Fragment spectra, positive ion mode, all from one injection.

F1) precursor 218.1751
187.133/6% <C10H19O3+>,
176.972/12%,
174.149/31% <C9H20NO2+>,
174.085/5%,
172.120/5%,
156.139/100% <C9H18NO+>,
156.074/6%,
118.086/11% <C5H12NO2+>,
100.076/14% <C5H10NO+>,
91.022/5%
Assignment: C11H24NO3+; most likely C11H23NO3 as [M+H]+. No structure assigned. Confidence 0.74. RT = 8.7 min

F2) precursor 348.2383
169.086/100% <C9H13O3+>,
163.133/91% <C8H19O3+>,
151.076/73% <C9H11O2+>,
133.065/16% <C9H9O+>,
123.080/14% <C8H11O+>,
113.060/97% <C6H9O2+>,
107.070/26% <C4H11O3+>,
95.086/14% <C7H11+>,
91.054/24% <C7H7+>,
89.060/26% <C4H9O2+>
Assignment: Tentative composition C17H34NO6+. Confidence 0.51. RT = 8.7 min

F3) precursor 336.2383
304.188/9%,
301.202/47%,
243.159/100% <C13H23O4+>,
229.144/55%,
189.112/7% <C9H17O4+>,
135.117/10% <C10H15+>,
131.107/11% <C7H15O2+>,
129.092/8% <C7H13O2+>,
129.055/8% <C6H9O3+>,
125.096/9% <C8H13O+>
Assignment: C16H34NO6+; most likely C16H30O6 as [M+NH4]+. No structure assigned. Confidence 0.89. RT = 8.8 min

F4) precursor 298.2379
281.174/96%,
263.164/100%,
235.169/54% <C15H23O2+>,
221.154/37% <C14H21O2+>,
154.122/36% <C9H16NO+>,
149.096/35% <C10H13O+>,
126.091/42%,
123.080/39% <C8H11O+>,
109.101/48% <C8H13+>,
107.086/47% <C8H11+>
Assignment: Tentative composition C17H32NO3+. Confidence 0.65. RT = 8.9 min

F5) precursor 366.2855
366.280/46%,
349.202/7%,
331.192/8%,
313.179/6%,
303.196/10%,
285.186/7%,
171.138/100% <C10H19O2+>,
135.081/5% <C9H11O+>,
117.091/7% <C6H13O2+>,
101.060/6% <C5H9O2+>
Assignment: C18H40NO6+; most likely C18H36O6 as [M+NH4]+. No structure assigned. Confidence 0.74. RT = 8.9 min.
Ranked candidates for C18H36O6 [M+NH4]+: CCCCC(CC)C(=O)OCCOCCOCCOCCOCC, p=0.37; 2-[2-[2-(2-ethoxyethoxy)ethoxy]ethoxy]ethyl octanoate, CCCCCCCC(=O)OCCOCCOCCOCCOCC, p=0.18; something else, p=0.45

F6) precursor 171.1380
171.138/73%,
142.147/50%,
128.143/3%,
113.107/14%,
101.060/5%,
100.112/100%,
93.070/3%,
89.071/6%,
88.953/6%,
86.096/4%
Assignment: C10H19O2+; most likely C10H18O2 as [M+H]+. No structure assigned. Some main peaks are unassigned, so the spectrum may be mixed. RT = 8.9 min

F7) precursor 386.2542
313.165/16% <C16H25O6+ (*c1cc(CCC(=O)OCCOCCOCCO)cc(C)c1O)>,
263.164/21%,
207.102/100% <C12H15O3+>,
177.128/53% <C12H17O+ (*Cc1cc(C)c(O)c(C(C)(C)C)c1)>,
163.076/11% <C10H11O2+>,
133.086/3%,
121.065/33% <C8H9O+>,
87.044/38% <C4H7O2+>
Assignment: [M+NH4]+ of C20H32O6, probably Cc1cc(CCC(=O)OCCOCCOCCO)cc(C(C)(C)C)c1O. Confidence 0.80. RT = 8.9 min.
Ranked candidates for C20H32O6 [M+NH4]+: Cc1cc(CCC(=O)OCCOCCOCCO)cc(C(C)(C)C)c1O, p=0.80; something else, p=0.20

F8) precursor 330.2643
256.227/34% <C15H30NO2+>,
253.180/72% <C15H25O3+>,
249.185/35% <C16H25O2+>,
221.154/100%,
203.143/51%,
127.075/67% <C7H11O2+>,
123.080/41% <C8H11O+>,
121.101/34% <C9H13+>,
95.086/41% <C7H11+>,
95.049/38% <C6H7O+>
Assignment: Tentative composition C18H36NO4+. Confidence 0.75. RT = 8.9 min

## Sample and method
Source given for the study: environmental samples
Mass spectrometer: Q Exactive
Sample: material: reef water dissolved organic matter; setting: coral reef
Project: Moorea2021 Diel PearlJam Recharge
